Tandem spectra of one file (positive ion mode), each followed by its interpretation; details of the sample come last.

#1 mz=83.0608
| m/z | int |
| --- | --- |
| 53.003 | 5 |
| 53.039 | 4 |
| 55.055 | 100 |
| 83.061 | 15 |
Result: The ion is C4H7N2+. Retention time: 17.1 min.

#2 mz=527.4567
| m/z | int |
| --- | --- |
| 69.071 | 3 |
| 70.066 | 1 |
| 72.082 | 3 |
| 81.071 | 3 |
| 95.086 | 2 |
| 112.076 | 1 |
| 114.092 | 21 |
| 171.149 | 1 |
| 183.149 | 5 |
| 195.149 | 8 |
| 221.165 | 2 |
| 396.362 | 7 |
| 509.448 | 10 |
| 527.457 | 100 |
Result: Tentative composition C34H59N2O2+. (p = 0.89). Retention time: 17.0 min.
Peaks: m/z 69.071 C5H9+; m/z 70.066 C4H8N+; m/z 72.082 C4H10N+; m/z 81.071 C6H9+; m/z 95.086 C7H11+; m/z 112.076 C6H10NO+; m/z 114.092 C6H12NO+; m/z 171.149 C9H19N2O+; m/z 183.149 C10H19N2O+; m/z 195.149 C11H19N2O+; m/z 221.165 C13H21N2O+; m/z 509.448 C34H57N2O+ (loss of H2O); m/z 527.457 C34H59N2O2+ (precursor)

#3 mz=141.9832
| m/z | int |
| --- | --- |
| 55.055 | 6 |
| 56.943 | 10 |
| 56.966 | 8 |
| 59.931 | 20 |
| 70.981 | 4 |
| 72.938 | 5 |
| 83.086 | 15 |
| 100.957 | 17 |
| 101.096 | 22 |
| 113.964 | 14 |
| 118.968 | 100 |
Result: Likely inorganic or metal-containing ion. (p = 0.80). Retention time: 17.0 min.

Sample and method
Sample origin: Caenorhabditis elegans
Acquired on: Q Exactive HF
Study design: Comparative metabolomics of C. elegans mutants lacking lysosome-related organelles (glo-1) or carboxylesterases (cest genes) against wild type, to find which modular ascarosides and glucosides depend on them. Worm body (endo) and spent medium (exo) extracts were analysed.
Preparation in this study: Methanol extraction of lyophilized worm pellets or spent medium; Vanquish UHPLC, Hypersil GOLD C18, water-acetonitrile with 0.1% formic acid; Q Exactive HF, positive mode, MS2 acquisition.
Sample: genotype: wild type (N2); method: MS2 acquisition: top5; material: spent medium (exo-metabolome)
Data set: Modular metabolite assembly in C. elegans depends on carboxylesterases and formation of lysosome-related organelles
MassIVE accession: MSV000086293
